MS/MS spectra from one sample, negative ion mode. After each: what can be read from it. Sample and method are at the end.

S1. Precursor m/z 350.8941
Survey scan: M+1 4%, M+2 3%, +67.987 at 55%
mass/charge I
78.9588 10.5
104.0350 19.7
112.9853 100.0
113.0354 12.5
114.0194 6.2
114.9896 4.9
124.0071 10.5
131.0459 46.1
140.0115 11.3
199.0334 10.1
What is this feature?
Formula: undetermined. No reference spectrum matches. Retention 0.6 min. Energy setting: 35.

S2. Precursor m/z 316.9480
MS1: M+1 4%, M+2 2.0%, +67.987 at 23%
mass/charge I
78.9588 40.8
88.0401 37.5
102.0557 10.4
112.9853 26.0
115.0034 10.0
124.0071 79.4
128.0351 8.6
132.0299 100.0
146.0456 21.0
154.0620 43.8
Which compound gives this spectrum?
Reads as inorganic or metal-containing ion. A better scan would help confirm this. (p = 0.78). Retention 0.7 min. Energy setting: 35.

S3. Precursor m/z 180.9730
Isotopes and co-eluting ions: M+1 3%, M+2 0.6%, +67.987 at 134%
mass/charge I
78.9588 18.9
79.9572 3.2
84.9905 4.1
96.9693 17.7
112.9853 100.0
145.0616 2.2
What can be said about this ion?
Reads as inorganic or metal-containing ion. (p = 0.80). Retention 0.7 min. Energy setting: 35.

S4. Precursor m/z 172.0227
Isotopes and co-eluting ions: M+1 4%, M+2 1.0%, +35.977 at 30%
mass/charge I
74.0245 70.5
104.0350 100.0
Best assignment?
Likely SERINE, NC(CO)C(=O)O (C3H7NO3, [M-H+HCOONa]-). Likely class: Carboxylic acids and derivatives. This ion alone may not settle the call. (p = 0.84). Retention 0.7 min. Energy setting: 35.
Peak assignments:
74.0245 C2H4NO2- glycinate
104.0350 C3H6NO3-

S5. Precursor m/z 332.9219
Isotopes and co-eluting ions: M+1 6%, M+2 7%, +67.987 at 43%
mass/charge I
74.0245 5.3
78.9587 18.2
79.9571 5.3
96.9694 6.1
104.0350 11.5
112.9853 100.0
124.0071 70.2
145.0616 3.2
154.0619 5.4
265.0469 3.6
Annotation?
Formula: undetermined. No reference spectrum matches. Retention 0.7 min. Energy setting: 35.

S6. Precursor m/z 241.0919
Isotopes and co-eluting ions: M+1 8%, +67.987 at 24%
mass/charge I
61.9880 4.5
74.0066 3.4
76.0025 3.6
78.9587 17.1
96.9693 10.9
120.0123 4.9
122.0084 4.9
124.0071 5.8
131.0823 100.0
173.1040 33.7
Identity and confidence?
[M-H+HCOONa]- of C6H14N4O2; a weak lead is Arginine, NC(N)=NCCCC(N)C(=O)O or something close to it. Likely class: Carboxylic acids and derivatives. This ion alone may not settle the call. (p = 0.56). Retention 0.7 min. Energy setting: 35.
Peak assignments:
131.0823 C5H11N2O2-
173.1040 C6H13N4O2-

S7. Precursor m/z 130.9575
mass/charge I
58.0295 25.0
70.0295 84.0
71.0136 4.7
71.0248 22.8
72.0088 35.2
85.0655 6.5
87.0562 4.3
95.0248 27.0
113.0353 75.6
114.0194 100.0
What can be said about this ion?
Formula: undetermined. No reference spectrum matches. The spectrum may be mixed. Retention 0.6 min. Energy setting: 35.

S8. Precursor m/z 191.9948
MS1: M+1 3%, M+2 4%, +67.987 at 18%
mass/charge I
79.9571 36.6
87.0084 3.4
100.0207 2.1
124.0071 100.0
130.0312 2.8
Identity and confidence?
Likely Taurine, NCCS(=O)(=O)O (C2H7NO3S, [M-H+HCOONa]-). This ion alone may not settle the call. (p = 0.76). Retention 0.7 min. Energy setting: 35.
Peak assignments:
124.0071 C2H6NO3S- taurine

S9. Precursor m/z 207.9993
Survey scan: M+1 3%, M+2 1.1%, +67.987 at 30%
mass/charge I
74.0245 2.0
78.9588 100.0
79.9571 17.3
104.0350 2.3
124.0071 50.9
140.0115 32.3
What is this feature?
Likely Ethanolamine phosphate, NCCOP(=O)(O)O (C2H8NO4P, [M-H+HCOONa]-). This ion alone may not settle the call. (p = 0.81). Retention 0.7 min. Energy setting: 35.
Peak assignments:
78.9588 O3P- metaphosphate
140.0115 C2H7NO4P- phosphoethanolamine

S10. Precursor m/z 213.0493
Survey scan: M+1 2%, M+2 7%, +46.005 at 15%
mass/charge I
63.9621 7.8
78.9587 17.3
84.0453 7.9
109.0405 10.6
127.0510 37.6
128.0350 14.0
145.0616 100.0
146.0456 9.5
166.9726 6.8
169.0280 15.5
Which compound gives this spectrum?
Likely Glutamine, NC(=O)CCC(N)C(=O)O (C5H10N2O3, [M-H+HCOONa]-). Likely class: Carboxylic acids and derivatives. This ion alone may not settle the call. (p = 0.75). Retention 0.7 min. Energy setting: 35.
Peak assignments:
84.0453 C4H6NO-
109.0405 C5H5N2O-
127.0510 C5H7N2O2- from *C(=O)C(N)CCC(N)=O
128.0350 C5H6NO3-
145.0616 C5H9N2O3-
146.0456 C5H8NO4-

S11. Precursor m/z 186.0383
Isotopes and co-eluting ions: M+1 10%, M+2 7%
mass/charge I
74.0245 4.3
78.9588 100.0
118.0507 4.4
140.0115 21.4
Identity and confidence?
Tentative composition C5H9NNaO5-. This ion alone may not settle the call. Much of the strong signal is not assigned to this ion. Retention 0.7 min. Energy setting: 35.

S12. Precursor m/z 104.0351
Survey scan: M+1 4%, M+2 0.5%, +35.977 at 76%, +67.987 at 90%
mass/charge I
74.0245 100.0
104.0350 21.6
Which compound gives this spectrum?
C3H7NO3, seen as [M-H]-; assigned to SERINE, NC(CO)C(=O)O. Likely class: Carboxylic acids and derivatives. (p = 0.91). Retention 0.7 min. Energy setting: 35.
Peak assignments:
74.0245 C2H4NO2- glycinate
104.0350 C3H6NO3- precursor
Chance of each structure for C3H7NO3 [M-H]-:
SERINE, NC(CO)C(=O)O: 91%
other: 9%

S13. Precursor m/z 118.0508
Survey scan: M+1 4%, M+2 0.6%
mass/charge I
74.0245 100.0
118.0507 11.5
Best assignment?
Likely formula C4H9NO3 ([M-H]-, ion C4H8NO3-). A better scan would help confirm this. (p = 0.73). Retention 0.7 min. Energy setting: 35.
Peak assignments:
74.0245 C2H4NO2-
118.0507 C4H8NO3- precursor
Chance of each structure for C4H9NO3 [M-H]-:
threonine, CC(O)C(N)C(=O)O: 24%
other: 76%

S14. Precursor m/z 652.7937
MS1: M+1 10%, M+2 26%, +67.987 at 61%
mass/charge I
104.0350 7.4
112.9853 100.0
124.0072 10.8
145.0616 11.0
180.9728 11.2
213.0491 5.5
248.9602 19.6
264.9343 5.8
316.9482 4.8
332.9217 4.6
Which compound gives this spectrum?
Reads as inorganic or metal-containing ion. (p = 0.80). Retention 0.6 min. Energy setting: 35.

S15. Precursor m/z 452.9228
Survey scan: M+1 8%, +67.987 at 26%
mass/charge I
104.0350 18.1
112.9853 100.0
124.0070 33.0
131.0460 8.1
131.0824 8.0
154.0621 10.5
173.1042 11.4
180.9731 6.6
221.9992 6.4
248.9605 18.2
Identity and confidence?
Reads as salt cluster ion (C7H3O10F6Na4-). (p = 0.87). Retention 0.6 min. Energy setting: 35.

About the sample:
Organism: Homo sapiens
Acquired on: Thermo Fusion Tribrid Orbitrap
Preparation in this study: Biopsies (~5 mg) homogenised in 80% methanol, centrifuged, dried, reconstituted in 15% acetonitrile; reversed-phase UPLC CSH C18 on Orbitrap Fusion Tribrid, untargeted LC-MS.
Clinical group: ulcerative colitis
Treatment: before FMT-AID
Material: colon biopsy
Sample: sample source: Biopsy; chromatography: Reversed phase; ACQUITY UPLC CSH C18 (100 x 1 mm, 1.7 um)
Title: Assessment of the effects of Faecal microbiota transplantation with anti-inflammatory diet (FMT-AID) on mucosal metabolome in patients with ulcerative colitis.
